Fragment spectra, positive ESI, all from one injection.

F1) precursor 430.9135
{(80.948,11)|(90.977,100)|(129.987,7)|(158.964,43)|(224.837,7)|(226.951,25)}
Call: Reads as salt cluster ion (C6H6O12Na7+). Estimated probability 0.84. Retention time: 11.9 min.

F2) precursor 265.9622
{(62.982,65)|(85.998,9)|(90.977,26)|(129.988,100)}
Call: Reads as inorganic or metal-containing ion. Estimated probability 0.80. Retention time: 11.9 min.

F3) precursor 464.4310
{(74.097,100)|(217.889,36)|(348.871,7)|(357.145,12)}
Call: Ion formula C26H58NO5+; adduct and structure open. Likely class: Organooxygen compounds. A better scan would help confirm this. Estimated probability 0.97. Retention time: 11.9 min.

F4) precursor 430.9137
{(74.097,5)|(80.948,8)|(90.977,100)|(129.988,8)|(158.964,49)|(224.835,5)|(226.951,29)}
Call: Reads as salt cluster ion (C6H6O12Na7+). Estimated probability 0.84. Retention time: 11.9 min.

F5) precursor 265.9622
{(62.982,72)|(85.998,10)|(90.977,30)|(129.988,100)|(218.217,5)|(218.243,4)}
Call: Reads as inorganic or metal-containing ion. Estimated probability 0.80. Retention time: 12.0 min.

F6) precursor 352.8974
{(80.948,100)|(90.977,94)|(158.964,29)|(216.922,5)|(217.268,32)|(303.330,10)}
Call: Reads as inorganic or metal-containing ion. Estimated probability 0.80. Retention time: 12.0 min.

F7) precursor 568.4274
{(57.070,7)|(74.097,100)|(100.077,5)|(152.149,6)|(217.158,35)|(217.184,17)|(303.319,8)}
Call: Small ions: 74.097 C4H12N+, 57.070 C4H9+. Retention time: 12.0 min.

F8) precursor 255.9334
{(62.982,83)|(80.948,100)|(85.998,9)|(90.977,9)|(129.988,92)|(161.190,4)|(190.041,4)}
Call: Reads as inorganic or metal-containing ion. Estimated probability 0.80. Retention time: 12.0 min.

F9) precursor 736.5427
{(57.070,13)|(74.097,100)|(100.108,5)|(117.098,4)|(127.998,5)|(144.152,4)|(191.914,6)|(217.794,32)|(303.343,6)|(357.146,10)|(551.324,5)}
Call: Small ions: 74.097 C4H12N+, 57.070 C4H9+. Retention time: 12.0 min.

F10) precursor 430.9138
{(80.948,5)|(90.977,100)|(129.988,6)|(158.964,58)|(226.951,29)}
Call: Reads as salt cluster ion (C6H6O12Na7+). Estimated probability 0.84. Retention time: 12.0 min.

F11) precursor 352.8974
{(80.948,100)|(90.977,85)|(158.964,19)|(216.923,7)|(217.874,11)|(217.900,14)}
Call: Reads as inorganic or metal-containing ion. Estimated probability 0.80. Retention time: 12.1 min.

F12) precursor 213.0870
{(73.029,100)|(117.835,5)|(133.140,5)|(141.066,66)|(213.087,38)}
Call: Ion C9H13N2O4+, likely [M+H]+ of C9H12N2O4; structure open. Estimated probability 0.87. Retention time: 12.1 min.
Assigned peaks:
- 73.029 C3H5O2+
- 141.066 C6H9N2O2+ (loss of C3H4O2)
- 213.087 C9H13N2O4+ (precursor)

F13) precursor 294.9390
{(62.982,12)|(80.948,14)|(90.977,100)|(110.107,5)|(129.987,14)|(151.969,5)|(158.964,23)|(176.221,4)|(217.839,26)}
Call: Reads as inorganic or metal-containing ion. Estimated probability 0.80. Retention time: 12.1 min.

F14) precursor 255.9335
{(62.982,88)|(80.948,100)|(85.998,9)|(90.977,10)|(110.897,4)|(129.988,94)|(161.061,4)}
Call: Reads as inorganic or metal-containing ion. Estimated probability 0.80. Retention time: 12.1 min.

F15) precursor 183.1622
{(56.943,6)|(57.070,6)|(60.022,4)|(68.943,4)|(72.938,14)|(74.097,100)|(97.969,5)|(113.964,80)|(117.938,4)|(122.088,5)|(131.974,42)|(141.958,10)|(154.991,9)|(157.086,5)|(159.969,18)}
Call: Small ions: 74.097 C4H12N+. Retention time: 12.1 min.

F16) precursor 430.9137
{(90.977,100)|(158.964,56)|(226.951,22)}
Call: Reads as salt cluster ion (C6H6O12Na7+). Estimated probability 0.84. Retention time: 12.1 min.

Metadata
Source given for the study: environmental samples
Acquired on: Q Exactive
Preparation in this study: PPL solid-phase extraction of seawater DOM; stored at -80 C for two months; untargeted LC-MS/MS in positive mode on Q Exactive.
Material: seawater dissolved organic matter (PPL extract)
Setting: shipboard incubation experiment
Method: LC-MS/MS positive mode, Q Exactive
Data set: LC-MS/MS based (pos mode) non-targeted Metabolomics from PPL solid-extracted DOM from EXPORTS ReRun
